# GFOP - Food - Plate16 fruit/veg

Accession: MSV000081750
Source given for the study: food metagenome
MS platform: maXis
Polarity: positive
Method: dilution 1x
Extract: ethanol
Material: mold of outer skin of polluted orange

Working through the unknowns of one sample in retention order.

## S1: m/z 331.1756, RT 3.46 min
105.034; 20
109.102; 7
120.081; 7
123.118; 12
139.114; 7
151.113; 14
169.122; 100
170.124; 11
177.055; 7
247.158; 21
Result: Ion C16H27O7+, likely [M+H]+ of C16H26O7; structure open.
Peak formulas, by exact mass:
105.034 C7H5O+
109.102 C8H13+
123.118 C9H15+
169.122 C10H17O2+
177.055 C10H9O3+
Candidates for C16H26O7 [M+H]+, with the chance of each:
5% 10-Hydroxyfenchone glucoside, CC1(C)C(=O)C2(COC3OC(CO)C(O)C(O)C3O)CCC1C2
4% Schizonepetoside A, CC(=COC1OC(CO)C(O)C(O)C1O)C1CCC(C)CC1=O
4% 6-Hydroxyfenchone glucoside, CC1(C)C(=O)C2(C)CC1CC2OC1OC(CO)C(O)C(O)C1O
87% other

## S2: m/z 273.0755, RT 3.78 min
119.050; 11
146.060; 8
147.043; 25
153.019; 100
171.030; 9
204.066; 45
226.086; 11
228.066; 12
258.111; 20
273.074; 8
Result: [M+H]+ of C15H12O5; a weak lead is naringenin, O=C1CC(c2ccc(O)cc2)Oc2cc(O)cc(O)c21 or something close to it.
Peak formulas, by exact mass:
119.050 C8H7O+
147.043 C9H7O2+
153.019 C7H5O4+
273.074 C15H13O5+ precursor
Candidates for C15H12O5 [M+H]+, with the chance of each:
24% naringenin, O=C1CC(c2ccc(O)cc2)Oc2cc(O)cc(O)c21
14% Naringenin chalcone, O=C(C=Cc1ccc(O)cc1)c1c(O)cc(O)cc1O
62% other

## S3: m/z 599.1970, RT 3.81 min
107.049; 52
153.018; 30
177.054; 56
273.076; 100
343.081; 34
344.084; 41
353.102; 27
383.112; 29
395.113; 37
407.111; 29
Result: Ion C27H35O15+, likely [M+H]+ of C27H34O15; structure open.

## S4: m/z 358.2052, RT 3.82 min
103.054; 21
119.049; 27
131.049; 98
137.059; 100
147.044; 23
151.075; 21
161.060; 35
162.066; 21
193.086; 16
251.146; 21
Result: Best ion formula, uncertain: C18H32NO4S+. Another ion of the same compound would help confirm this.
Peak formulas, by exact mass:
103.054 C8H7+
119.049 C8H7O+
131.049 C9H7O+
137.059 C8H9O2+
147.044 C9H7O2+
151.075 C9H11O2+
161.060 C10H9O2+
193.086 C11H13O3+
251.146 C15H23OS+

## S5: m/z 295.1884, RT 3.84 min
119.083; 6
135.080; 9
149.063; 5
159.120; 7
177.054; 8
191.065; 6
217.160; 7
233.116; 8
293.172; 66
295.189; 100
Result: Best ion formula, uncertain: C15H28NaO4+.

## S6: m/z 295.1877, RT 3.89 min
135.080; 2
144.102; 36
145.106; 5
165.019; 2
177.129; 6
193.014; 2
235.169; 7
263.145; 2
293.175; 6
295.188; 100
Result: By mass alone: 144.102 C7H14NO2+.

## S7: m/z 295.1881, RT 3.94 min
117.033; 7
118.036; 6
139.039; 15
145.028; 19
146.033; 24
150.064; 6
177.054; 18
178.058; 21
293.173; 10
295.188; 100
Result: Not annotated.

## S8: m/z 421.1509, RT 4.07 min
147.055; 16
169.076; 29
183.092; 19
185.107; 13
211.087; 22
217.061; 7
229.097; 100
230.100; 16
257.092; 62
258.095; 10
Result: [M+H]+ of C22H20N4O5; best candidate, uncertain: Fumigatoside F, CC1NC2N(C1=O)c1ccccc1C2(O)CC(C(=O)O)n1cnc2ccccc2c1=O. Class: Diazanaphthalenes.
Peak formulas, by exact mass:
147.055 C8H7N2O+
169.076 C11H9N2+
183.092 C12H11N2+
185.107 C12H13N2+
211.087 C13H11N2O+
217.061 C11H9N2O3+
229.097 C13H13N2O2+
257.092 C14H13N2O3+
Candidates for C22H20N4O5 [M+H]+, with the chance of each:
65% Fumigatoside F, CC1NC2N(C1=O)c1ccccc1C2(O)CC(C(=O)O)n1cnc2ccccc2c1=O
35% other

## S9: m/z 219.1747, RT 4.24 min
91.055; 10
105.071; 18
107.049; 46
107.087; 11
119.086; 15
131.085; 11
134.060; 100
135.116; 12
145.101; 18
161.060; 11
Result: Best ion formula, uncertain: C15H23O+.

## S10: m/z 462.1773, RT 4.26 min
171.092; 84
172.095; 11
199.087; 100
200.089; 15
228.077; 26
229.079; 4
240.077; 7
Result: Best ion formula, uncertain: C24H24N5O5+. Class: Diazanaphthalenes.
Peak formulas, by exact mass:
171.092 C11H11N2+
199.087 C12H11N2O+
228.077 C12H10N3O2+
240.077 C13H10N3O2+

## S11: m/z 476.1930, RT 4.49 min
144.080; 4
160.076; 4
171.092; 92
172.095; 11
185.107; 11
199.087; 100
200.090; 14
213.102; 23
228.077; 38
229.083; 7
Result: [M+H]+ of C25H25N5O5; best candidate, uncertain: Fumiquinazoline E, COC1(C)N=C(O)C(CC2(O)c3ccccc3N3C(=O)C(C)NC32)n2c1nc1ccccc1c2=O. Class: Diazanaphthalenes.
Peak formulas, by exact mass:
144.080 C10H10N+
160.076 C10H10NO+
171.092 C11H11N2+
185.107 C12H13N2+
199.087 C12H11N2O+
213.102 C13H13N2O+
228.077 C12H10N3O2+
Candidates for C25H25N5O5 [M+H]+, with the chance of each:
68% Fumiquinazoline E, COC1(C)N=C(O)C(CC2(O)c3ccccc3N3C(=O)C(C)NC32)n2c1nc1ccccc1c2=O
32% other

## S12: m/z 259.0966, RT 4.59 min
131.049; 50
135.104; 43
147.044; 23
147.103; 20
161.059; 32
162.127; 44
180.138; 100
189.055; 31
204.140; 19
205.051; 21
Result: Best ion formula, uncertain: C15H15O4+. Some main peaks are unassigned, so the spectrum may be mixed.

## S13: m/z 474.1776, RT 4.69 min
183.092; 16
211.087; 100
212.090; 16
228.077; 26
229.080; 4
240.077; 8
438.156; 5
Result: Ion C25H24N5O5+, likely [M+H]+ of C25H23N5O5; structure open. Class: Diazanaphthalenes.
Peak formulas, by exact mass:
183.092 C12H11N2+
211.087 C13H11N2O+
228.077 C12H10N3O2+
240.077 C13H10N3O2+
438.156 C25H20N5O3+ loss of 2 H2O
Candidates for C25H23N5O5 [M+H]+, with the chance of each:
19% Fumiquinazoline L, CC1(O)NC(=O)C(CC2(O)c3ccccc3N3C(=O)C4(CC4)NC32)n2c1nc1ccccc1c2=O
81% other

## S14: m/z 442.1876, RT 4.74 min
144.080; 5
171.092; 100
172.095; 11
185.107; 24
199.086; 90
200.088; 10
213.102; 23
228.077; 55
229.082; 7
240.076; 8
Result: Ion C25H24N5O3+, likely [M+H]+ of C25H23N5O3; structure open.
Peak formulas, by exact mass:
144.080 C10H10N+
171.092 C11H11N2+
185.107 C12H13N2+
199.086 C12H11N2O+
213.102 C13H13N2O+
228.077 C12H10N3O2+
240.076 C13H10N3O2+
Candidates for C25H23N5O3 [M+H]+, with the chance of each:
7% CC1C(=O)N2c3ccccc3C3(CC4C(=O)NC3(C)c3nc5ccccc5c(=O)n34)C2N1C (in silico)
4% CC1NC(=O)C(CC2c3ccccc3N3C(=O)C4(CC4)NC23)n2c1nc1ccccc1c2=O (in silico)
4% C=C1c2nc3ccccc3c(=O)n2C(CC2c3ccccc3N3C(=O)C(C)NC23)C(=O)N1C (in silico)
85% other

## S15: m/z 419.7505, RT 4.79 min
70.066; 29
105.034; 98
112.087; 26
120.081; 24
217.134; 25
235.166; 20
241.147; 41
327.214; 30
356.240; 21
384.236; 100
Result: By mass alone: 120.081 C8H10N+, 112.087 C5H10N3+.

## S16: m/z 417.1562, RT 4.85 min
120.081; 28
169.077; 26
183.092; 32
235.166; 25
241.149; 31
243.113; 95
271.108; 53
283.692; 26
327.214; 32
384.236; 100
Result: Ion C23H21N4O4+, likely [M+H]+ of C23H20N4O4; structure open.

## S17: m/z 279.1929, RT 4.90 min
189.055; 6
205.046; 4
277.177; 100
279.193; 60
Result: Unknown.

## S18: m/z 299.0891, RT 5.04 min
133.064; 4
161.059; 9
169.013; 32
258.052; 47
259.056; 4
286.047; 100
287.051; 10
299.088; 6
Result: Ion formula C15H16NaO5+; adduct and structure open. Another ion of the same compound would help confirm this. Some main peaks are unassigned, so the spectrum may be mixed.

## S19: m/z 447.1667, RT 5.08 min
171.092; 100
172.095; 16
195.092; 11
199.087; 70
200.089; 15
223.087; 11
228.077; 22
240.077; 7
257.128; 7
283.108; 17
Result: Ion C24H23N4O5+, likely [M+H]+ of C24H22N4O5; structure open.
Peak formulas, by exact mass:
171.092 C11H11N2+
195.092 C13H11N2+
199.087 C12H11N2O+
223.087 C14H11N2O+
228.077 C12H10N3O2+
240.077 C13H10N3O2+
257.128 C15H17N2O2+
283.108 C16H15N2O3+

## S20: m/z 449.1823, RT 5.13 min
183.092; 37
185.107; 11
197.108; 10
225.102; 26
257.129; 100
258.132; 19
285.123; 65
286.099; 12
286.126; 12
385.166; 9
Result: [M+H]+ of C24H24N4O5; best candidate, uncertain: Tryptoquivaline P, COC(=O)C(CC1(O)c2ccccc2N2C(=O)C(C)(C)NC21)n1cnc2ccccc2c1=O.
Peak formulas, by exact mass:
183.092 C12H11N2+
185.107 C12H13N2+
197.108 C13H13N2+
225.102 C14H13N2O+
257.129 C15H17N2O2+
285.123 C16H17N2O3+
286.099 C20H14O2+•
385.166 C23H21N4O2+ loss of CH2O2 + H2O
Candidates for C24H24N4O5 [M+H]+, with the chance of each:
69% Tryptoquivaline P, COC(=O)C(CC1(O)c2ccccc2N2C(=O)C(C)(C)NC21)n1cnc2ccccc2c1=O
31% other

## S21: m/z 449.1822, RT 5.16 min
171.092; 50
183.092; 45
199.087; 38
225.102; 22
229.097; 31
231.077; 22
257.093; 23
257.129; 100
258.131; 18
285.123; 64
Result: [M+H]+ of C24H24N4O5; best candidate, uncertain: Tryptoquivaline P, COC(=O)C(CC1(O)c2ccccc2N2C(=O)C(C)(C)NC21)n1cnc2ccccc2c1=O. Class: Carboxylic acids and derivatives.
Peak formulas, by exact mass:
171.092 C11H11N2+
183.092 C12H11N2+
199.087 C12H11N2O+
225.102 C14H13N2O+
229.097 C13H13N2O2+
231.077 C12H11N2O3+
257.129 C15H17N2O2+
285.123 C16H17N2O3+
Candidates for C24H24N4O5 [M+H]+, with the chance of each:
65% Tryptoquivaline P, COC(=O)C(CC1(O)c2ccccc2N2C(=O)C(C)(C)NC21)n1cnc2ccccc2c1=O
35% other

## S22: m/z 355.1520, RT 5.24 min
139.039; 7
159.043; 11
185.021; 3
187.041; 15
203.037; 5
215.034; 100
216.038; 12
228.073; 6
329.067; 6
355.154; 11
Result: Ion C19H24NaO5+, likely [M+Na]+ of C19H24O5; structure open. A better scan would help confirm this.
Peak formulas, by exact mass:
139.039 C7H7O3+
159.043 C10H7O2+
215.034 C12H7O4+
355.154 C19H24NaO5+ precursor
Candidates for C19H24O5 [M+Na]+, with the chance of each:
11% Marmin, CC(=CCOc1ccc2ccc(=O)oc2c1)CCC(O)C(C)(C)O
89% other

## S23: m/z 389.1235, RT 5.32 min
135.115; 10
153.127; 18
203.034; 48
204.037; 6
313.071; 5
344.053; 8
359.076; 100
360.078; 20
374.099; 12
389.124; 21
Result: [M+H]+ of C20H20O8; probably 5-Demethylnobiletin, COc1ccc(-c2cc(=O)c3c(O)c(OC)c(OC)c(OC)c3o2)cc1OC or a near isomer. Class: Flavonoids.
Peak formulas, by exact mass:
203.034 C11H7O4+
313.071 C17H13O6+ loss of C3H8O2
359.076 C18H15O8+ loss of C2H6
374.099 C19H18O8+•
389.124 C20H21O8+ precursor
Candidates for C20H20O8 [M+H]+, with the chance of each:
6% 5-Demethylnobiletin, COc1ccc(-c2cc(=O)c3c(O)c(OC)c(OC)c(OC)c3o2)cc1OC
4% UNII-8YB4C23QVN, COc1ccc(-c2cc(=O)c3c(OC)c(OC)c(O)c(OC)c3o2)cc1OC
90% other

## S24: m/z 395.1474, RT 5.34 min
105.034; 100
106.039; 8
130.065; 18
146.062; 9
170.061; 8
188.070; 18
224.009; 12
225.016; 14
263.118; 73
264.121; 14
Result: Ion formula C21H24NaO6+; adduct and structure open. A better scan would help confirm this.

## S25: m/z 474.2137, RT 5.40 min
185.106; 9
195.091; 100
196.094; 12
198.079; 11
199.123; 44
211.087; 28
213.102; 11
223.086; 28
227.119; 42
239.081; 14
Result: Best ion formula, uncertain: C26H28N5O4+.
Peak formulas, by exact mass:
185.106 C12H13N2+
195.091 C13H11N2+
198.079 C12H10N2O+•
199.123 C13H15N2+
211.087 C13H11N2O+
213.102 C13H13N2O+
223.086 C14H11N2O+
239.081 C14H11N2O2+
Candidates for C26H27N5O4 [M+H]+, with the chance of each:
11% Fiscalin A, CC1NC2N(C1=O)c1ccccc1C2(O)CC1C(O)=NC(C(C)C)c2nc3ccccc3c(=O)n21
6% Fumiquinazoline S, CC1NC(=O)C(CC2(O)c3ccccc3N3C(=O)C(C(C)C)NC32)n2c1nc1ccccc1c2=O
6% N#Cc1ccc2[nH]cc(C(O)CCCN3CCN(c4cc5cc(C(N)=O)oc5cc4O)CC3)c2c1 (in silico)
77% other

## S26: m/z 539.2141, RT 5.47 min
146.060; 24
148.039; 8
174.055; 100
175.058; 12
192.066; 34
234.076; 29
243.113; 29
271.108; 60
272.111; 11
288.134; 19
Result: Best ion formula, uncertain: C27H31N4O8+.
Peak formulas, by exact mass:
146.060 C9H8NO+
148.039 C8H6NO2+
174.055 C10H8NO2+
192.066 C10H10NO3+
234.076 C12H12NO4+
243.113 C14H15N2O2+
271.108 C15H15N2O3+
288.134 C15H18N3O3+

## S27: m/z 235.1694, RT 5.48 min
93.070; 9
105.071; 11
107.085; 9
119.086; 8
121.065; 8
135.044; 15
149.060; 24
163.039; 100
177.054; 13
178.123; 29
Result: Ion formula C15H23O2+; adduct and structure open. Some main peaks are unassigned, so the spectrum may be mixed.

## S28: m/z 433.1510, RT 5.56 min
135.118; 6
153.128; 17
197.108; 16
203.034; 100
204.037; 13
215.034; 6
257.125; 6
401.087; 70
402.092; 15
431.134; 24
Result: Ion formula C23H21N4O5+; adduct and structure open. A better scan would help confirm this.

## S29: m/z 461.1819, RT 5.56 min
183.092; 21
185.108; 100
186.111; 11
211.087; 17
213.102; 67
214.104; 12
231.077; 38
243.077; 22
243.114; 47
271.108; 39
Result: Ion C25H25N4O5+, likely [M+H]+ of C25H24N4O5; structure open.
Peak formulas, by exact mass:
183.092 C12H11N2+
185.108 C12H13N2+
211.087 C13H11N2O+
213.102 C13H13N2O+
231.077 C12H11N2O3+
243.077 C13H11N2O3+
271.108 C15H15N2O3+

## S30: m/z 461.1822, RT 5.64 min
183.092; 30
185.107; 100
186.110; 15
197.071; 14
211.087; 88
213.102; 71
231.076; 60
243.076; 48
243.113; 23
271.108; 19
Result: Ion C25H25N4O5+, likely [M+H]+ of C25H24N4O5; structure open.
Peak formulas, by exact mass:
183.092 C12H11N2+
185.107 C12H13N2+
197.071 C12H9N2O+
211.087 C13H11N2O+
213.102 C13H13N2O+
231.076 C12H11N2O3+
243.076 C13H11N2O3+
243.113 C14H15N2O2+
271.108 C15H15N2O3+
